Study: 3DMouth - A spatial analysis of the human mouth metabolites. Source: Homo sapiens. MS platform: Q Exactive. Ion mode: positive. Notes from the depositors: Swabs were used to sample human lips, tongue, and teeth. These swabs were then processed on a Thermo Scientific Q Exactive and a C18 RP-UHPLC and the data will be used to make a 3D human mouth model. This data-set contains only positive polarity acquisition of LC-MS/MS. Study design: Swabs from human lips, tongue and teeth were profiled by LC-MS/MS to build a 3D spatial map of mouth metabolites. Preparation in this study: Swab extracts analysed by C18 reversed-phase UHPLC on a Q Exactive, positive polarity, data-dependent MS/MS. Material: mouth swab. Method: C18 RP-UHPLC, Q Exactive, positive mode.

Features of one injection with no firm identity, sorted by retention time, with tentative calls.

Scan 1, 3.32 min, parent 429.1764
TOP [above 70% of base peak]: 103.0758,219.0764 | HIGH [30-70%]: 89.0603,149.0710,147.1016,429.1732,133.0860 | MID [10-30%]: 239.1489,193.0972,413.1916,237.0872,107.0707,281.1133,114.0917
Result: C18H30NaO10+; most likely C18H30O10 as [M+Na]+. No structure assigned. This scan alone may not settle the call.
Fragment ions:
  89.0603 C4H9O2+
  103.0758 C5H11O2+
  107.0707 C4H11O3+
  133.0860 C6H13O3+
  147.1016 C7H15O3+
  239.1489 C10H23O6+
  429.1732 precursor
Ranked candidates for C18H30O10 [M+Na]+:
  O=C(O)CCCCC(=O)OCCOCCOCCOC(=O)CCCCC(=O)O (0.27)
  not listed (0.73)

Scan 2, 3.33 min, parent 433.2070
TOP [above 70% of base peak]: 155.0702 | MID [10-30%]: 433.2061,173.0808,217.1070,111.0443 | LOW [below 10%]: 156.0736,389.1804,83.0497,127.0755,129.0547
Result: Tentatively 1,4,7,14,17,20-hexaoxacyclohexacosane-8,13,21,26-tetrone, O=C1CCCCC(=O)OCCOCCOC(=O)CCCCC(=O)OCCOCCO1 (C20H32O10, [M+H]+). Class: Carboxylic acids and derivatives.
Fragment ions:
  83.0497 C5H7O+
  111.0443 C6H7O2+
  127.0755 C7H11O2+
  173.0808 C8H13O4+
  217.1070 C10H17O5+
  389.1804 C18H29O9+ (loss of C2H4O)
  433.2061 precursor
Ranked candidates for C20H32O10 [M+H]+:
  1,4,7,14,17,20-hexaoxacyclohexacosane-8,13,21,26-tetrone, O=C1CCCCC(=O)OCCOCCOC(=O)CCCCC(=O)OCCOCCO1 (0.67)
  not listed (0.33)

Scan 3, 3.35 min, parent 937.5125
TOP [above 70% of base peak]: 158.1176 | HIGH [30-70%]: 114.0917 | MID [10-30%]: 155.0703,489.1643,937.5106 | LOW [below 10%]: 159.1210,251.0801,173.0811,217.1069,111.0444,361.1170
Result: Ion formula probably C42H81O22+. This ion alone may not settle the call. Much of the strong signal is not assigned to this ion.
